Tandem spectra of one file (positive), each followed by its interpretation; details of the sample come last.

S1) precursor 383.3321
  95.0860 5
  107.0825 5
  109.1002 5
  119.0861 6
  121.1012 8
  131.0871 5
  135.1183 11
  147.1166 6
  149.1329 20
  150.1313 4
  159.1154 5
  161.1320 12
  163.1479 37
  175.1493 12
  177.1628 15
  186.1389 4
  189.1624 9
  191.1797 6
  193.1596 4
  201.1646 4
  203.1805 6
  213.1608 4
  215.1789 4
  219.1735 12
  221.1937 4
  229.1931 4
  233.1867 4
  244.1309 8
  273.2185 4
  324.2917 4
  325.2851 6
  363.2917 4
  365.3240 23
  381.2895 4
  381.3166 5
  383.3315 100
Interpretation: The ion is C27H43O+. Eluted at 8.2 min.

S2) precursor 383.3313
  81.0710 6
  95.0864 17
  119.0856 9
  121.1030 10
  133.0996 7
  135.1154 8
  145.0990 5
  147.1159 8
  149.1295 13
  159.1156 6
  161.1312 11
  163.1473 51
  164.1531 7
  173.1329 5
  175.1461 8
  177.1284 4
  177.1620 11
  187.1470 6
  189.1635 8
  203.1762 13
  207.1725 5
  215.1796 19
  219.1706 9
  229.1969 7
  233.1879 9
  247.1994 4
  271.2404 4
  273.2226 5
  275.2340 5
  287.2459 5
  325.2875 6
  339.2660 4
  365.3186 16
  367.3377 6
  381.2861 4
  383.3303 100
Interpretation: Ion formula probably C27H43O+. A better scan would help confirm this. Eluted at 8.3 min.

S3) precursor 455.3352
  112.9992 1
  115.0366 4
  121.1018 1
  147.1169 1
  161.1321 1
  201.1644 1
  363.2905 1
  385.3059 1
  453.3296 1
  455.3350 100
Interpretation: Small ions: 161.1321 C12H17+, 147.1169 C11H15+, 121.1018 C9H13+. No formula scored well. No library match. Eluted at 8.3 min.

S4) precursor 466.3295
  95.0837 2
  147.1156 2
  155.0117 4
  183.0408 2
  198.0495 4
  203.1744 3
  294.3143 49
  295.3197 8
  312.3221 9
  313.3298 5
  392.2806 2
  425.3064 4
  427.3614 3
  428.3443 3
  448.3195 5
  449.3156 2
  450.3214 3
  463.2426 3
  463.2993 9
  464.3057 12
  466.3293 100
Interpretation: The ion is C23H49NO6P+. Eluted at 8.3 min.

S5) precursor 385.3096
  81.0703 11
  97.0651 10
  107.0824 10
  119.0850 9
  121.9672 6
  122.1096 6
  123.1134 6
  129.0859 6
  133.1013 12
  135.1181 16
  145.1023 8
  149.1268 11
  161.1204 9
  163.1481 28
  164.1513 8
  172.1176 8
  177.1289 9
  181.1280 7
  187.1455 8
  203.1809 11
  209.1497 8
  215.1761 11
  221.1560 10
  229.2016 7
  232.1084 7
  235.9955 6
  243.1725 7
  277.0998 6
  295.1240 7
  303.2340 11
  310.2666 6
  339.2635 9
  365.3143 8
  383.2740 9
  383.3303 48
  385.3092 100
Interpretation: The ion is C26H41O2+. A better scan would help confirm this. Eluted at 8.3 min.

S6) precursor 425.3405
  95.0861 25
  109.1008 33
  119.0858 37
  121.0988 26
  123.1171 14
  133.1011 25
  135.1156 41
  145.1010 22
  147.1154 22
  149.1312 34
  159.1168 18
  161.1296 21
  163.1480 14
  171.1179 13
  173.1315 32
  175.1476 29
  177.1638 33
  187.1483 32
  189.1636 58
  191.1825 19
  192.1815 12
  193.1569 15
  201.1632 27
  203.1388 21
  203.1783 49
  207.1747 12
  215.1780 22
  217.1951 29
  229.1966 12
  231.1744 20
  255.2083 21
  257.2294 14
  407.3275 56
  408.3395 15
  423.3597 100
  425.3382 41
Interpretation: Ion formula probably C29H45O2+. Eluted at 8.3 min.

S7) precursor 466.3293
  142.0244 2
  155.0108 4 (C3H8O5P+)
  294.3159 28 (C20H40N+)
  295.3185 8
  312.3300 8
  392.2947 3
  427.3536 1
  448.3239 2
  463.3021 4
  464.3078 3
  466.3288 100 (C23H49NO6P+ precursor)
Interpretation: The ion is C23H49NO6P+. A better scan would help confirm this. Eluted at 8.4 min.

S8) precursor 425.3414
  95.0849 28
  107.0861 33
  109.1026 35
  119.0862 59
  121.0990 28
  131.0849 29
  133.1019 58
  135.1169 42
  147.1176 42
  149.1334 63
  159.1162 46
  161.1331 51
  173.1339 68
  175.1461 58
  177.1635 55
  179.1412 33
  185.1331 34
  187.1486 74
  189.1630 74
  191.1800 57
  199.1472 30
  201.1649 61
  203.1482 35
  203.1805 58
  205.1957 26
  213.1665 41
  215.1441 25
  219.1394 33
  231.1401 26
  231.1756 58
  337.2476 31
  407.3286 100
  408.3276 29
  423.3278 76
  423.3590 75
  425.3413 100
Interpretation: Ion formula probably C29H45O2+. Eluted at 8.4 min.

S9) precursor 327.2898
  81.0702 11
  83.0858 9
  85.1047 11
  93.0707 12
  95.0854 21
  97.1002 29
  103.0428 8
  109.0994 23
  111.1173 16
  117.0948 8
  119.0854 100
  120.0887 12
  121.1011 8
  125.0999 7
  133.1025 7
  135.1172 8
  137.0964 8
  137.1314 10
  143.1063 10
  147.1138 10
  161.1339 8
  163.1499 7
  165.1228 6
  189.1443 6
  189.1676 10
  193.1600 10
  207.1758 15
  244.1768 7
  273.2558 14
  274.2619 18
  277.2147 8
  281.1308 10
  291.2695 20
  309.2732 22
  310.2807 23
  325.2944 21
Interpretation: Ion formula probably C20H39O3+. Eluted at 8.4 min.

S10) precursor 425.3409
  81.0702 9 (C6H9+)
  95.0845 17
  105.0694 12 (C8H9+)
  107.0859 12 (C8H11+)
  119.0841 14
  121.1030 12
  131.0865 10 (C10H11+)
  135.1169 17 (C10H15+)
  145.1006 13 (C11H13+)
  147.1181 30
  149.1337 15
  159.1168 12 (C12H15+)
  161.1351 24
  163.1487 17 (C12H19+)
  173.1332 16 (C13H17+)
  175.1469 21
  177.1259 17
  177.1646 31 (C13H21+)
  187.1503 19
  189.1637 39 (C14H21+)
  191.1434 20 (C13H19O+)
  191.1794 30 (C14H23+)
  193.1586 11 (C13H21O+)
  203.1438 25 (C14H19O+)
  203.1793 22 (C15H23+)
  205.1958 14 (C15H25+)
  207.1736 25 (C14H23O+)
  217.1960 13 (C16H25+)
  219.1402 17
  231.1730 19
  233.1499 11
  325.2560 17
  407.3322 87 (C29H43O+ loss of H2O)
  408.3381 14
  423.3253 87
  425.3421 100 (C29H45O2+ precursor)
Interpretation: Likely formula C29H44O2 ([M+H]+, ion C29H45O2+). Eluted at 8.4 min.

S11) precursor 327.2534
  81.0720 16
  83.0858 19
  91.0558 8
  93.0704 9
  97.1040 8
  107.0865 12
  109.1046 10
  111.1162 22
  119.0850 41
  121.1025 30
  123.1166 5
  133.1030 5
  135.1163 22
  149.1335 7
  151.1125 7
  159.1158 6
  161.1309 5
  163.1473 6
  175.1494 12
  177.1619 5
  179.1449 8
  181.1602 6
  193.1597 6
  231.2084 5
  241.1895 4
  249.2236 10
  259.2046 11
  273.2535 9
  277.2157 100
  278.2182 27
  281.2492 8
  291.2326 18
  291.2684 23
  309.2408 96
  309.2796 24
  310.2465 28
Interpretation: The ion is C19H35O4+. A better scan would help confirm this. Eluted at 8.4 min.

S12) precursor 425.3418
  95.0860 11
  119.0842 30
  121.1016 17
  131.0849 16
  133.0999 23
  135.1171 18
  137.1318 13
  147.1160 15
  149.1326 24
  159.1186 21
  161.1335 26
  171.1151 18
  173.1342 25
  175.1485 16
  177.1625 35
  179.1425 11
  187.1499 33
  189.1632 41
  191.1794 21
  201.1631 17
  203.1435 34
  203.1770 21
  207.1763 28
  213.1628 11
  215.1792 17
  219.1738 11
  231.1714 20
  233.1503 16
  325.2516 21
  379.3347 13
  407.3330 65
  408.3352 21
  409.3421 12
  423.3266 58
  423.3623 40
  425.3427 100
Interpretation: The ion is C29H45O2+. A better scan would help confirm this. Eluted at 8.4 min.

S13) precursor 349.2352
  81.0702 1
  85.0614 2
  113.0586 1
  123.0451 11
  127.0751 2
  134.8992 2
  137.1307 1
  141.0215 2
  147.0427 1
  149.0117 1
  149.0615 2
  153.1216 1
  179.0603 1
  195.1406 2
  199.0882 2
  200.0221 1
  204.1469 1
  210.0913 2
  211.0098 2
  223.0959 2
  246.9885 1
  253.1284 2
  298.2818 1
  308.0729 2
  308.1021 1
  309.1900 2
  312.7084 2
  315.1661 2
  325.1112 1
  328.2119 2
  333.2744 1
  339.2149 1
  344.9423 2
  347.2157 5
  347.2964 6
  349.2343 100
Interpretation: The ion is C19H34NaO4+. This ion alone may not settle the call. Eluted at 8.4 min.

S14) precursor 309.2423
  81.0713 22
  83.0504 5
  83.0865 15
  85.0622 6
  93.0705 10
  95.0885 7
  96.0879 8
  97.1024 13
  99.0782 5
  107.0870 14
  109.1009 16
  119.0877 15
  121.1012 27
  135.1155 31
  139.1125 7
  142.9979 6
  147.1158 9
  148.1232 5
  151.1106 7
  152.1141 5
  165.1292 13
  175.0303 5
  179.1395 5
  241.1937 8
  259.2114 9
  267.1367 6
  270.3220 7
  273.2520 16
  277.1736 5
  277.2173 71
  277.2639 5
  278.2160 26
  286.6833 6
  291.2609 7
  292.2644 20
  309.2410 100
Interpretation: The ion is C19H33O3+. Eluted at 8.4 min.

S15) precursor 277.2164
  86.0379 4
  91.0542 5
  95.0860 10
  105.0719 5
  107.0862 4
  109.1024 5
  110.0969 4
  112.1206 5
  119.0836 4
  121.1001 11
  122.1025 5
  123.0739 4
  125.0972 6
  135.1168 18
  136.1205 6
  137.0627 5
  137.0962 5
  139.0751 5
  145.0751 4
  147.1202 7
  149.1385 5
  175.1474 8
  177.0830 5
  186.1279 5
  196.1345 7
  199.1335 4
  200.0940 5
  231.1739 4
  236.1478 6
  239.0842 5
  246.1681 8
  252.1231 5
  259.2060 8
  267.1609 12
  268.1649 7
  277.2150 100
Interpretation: The ion is C18H29O2+. Eluted at 8.4 min.

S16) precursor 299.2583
  81.0703 2 (C6H9+)
  83.0867 9
  85.0638 2 (C5H9O+)
  95.0858 6 (C7H11+)
  97.1021 6 (C7H13+)
  107.0893 3
  109.1010 6 (C8H13+)
  111.1180 8
  115.0763 2 (C6H11O2+)
  121.0999 2
  123.1171 7 (C9H15+)
  125.1320 3 (C9H17+)
  135.1183 2
  141.1276 19 (C9H17O+)
  142.1306 2
  147.1162 2 (C11H15+)
  151.1051 2
  153.1681 2
  169.1563 2
  179.1777 3
  180.1440 2
  181.1593 3 (C12H21O+)
  189.1645 3
  207.1745 2
  221.1922 2
  225.1850 2 (C14H25O2+ loss of C4H10O)
  235.2355 4
  245.2262 8 (C18H29+ loss of 3 H2O)
  253.2507 12
  258.1540 4
  263.2399 11
  264.2366 2
  267.1508 4
  281.2469 12 (C18H33O2+ loss of H2O)
  282.2472 4
  299.2574 100 (C18H35O3+ precursor)
Interpretation: The ion is C18H35O3+. A better scan would help confirm this. Eluted at 8.4 min.
Structure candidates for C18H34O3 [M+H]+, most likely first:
FA 18:1+1O, CCCCCCCCC1OC1CCCCCCCC(=O)O, p=0.19
something else, p=0.81

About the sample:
Sample origin: Mus musculus
Instrument: maXis
Sample: treatment: poly I:C, no Streptococcus; material: cecum
Title: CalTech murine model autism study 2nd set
